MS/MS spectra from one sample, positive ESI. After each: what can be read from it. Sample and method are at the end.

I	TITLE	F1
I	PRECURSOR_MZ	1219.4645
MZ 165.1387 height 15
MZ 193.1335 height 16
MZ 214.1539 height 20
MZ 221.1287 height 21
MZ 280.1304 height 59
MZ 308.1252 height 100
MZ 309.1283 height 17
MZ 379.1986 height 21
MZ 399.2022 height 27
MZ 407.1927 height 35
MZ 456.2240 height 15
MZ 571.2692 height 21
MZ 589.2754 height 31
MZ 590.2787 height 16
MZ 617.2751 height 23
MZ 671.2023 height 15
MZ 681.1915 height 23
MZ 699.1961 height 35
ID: Fragments with one fitting formula: 165.1387 C10H17N2+. RT = 13.5 min

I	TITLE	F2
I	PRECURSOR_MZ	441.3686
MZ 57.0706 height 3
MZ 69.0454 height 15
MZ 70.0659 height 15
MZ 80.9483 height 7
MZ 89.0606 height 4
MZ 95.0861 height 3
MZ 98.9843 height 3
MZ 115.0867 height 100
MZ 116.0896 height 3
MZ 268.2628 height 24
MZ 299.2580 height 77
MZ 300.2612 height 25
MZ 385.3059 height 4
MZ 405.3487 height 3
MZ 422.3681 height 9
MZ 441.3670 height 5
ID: Fragments with one fitting formula: 115.0867 C5H11N2O+, 70.0659 C4H8N+, 69.0454 C3H5N2+. RT = 13.8 min

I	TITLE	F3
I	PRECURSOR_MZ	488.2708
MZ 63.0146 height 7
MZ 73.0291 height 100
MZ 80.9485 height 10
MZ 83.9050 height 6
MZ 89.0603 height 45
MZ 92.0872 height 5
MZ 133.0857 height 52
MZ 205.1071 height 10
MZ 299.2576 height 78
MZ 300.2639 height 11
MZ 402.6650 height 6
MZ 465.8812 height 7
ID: Fragments with one fitting formula: 89.0603 C4H9O2+, 73.0291 C3H5O2+. RT = 13.3 min

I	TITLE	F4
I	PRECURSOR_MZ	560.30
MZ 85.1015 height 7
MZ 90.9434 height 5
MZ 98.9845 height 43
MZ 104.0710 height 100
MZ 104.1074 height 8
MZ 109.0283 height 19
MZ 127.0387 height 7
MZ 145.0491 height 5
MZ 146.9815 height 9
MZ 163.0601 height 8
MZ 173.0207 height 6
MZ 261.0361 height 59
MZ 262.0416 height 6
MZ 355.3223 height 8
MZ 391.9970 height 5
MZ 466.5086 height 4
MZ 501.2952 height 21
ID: Fragments with one fitting formula: 104.1074 C5H14NO+, 104.0710 C4H10NO2+, 85.1015 C6H13+. RT = 13.7 min

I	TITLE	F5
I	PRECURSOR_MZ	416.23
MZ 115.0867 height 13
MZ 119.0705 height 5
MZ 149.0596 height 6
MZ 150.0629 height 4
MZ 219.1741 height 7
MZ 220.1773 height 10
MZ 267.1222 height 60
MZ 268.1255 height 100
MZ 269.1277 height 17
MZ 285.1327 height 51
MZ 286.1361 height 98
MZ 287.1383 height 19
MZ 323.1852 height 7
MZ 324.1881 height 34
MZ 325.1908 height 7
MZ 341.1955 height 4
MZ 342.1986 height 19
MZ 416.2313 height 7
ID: Fragments with one fitting formula: 119.0705 C5H11O3+, 115.0867 C5H11N2O+. RT = 13.6 min

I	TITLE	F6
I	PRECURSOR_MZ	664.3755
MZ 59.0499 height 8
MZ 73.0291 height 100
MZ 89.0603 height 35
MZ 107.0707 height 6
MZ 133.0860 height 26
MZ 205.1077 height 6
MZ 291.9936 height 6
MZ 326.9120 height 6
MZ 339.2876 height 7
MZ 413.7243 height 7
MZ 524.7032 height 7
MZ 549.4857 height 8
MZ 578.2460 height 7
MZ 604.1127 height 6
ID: Fragments with one fitting formula: 133.0860 C6H13O3+, 89.0603 C4H9O2+, 73.0291 C3H5O2+. RT = 13.8 min

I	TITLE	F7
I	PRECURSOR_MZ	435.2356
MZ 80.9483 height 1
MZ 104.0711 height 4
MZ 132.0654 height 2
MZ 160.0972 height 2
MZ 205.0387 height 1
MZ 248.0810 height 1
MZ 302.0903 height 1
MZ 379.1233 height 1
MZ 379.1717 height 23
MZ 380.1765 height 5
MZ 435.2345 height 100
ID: Fragments with one fitting formula: 160.0972 C7H14NO3+, 132.0654 C5H10NO3+, 104.0711 C4H10NO2+. RT = 13.5 min

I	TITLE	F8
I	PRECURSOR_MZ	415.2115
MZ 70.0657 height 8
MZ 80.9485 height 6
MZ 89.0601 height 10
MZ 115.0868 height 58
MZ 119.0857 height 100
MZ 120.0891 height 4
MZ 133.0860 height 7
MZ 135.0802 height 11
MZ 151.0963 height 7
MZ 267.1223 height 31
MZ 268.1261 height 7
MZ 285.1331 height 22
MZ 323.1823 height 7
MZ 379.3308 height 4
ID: Fragments with one fitting formula: 119.0857 C9H11+, 115.0868 C5H11N2O+, 89.0601 C4H9O2+. RT = 13.7 min

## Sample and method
Species: Theonella swinhoei
Acquired on: Q Exactive
Study design: Extracts of Theonella swinhoei (white chemotype) sponges from Israel and Japan were analysed by LC-MS to study production of theonellamide peptides. Runs cover whole sponge, separated cell fractions and different extraction or acquisition settings.
Preparation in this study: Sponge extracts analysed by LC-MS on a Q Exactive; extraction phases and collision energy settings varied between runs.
Material: sponge tissue
Study: Theonella swinhoei (white chemotype)
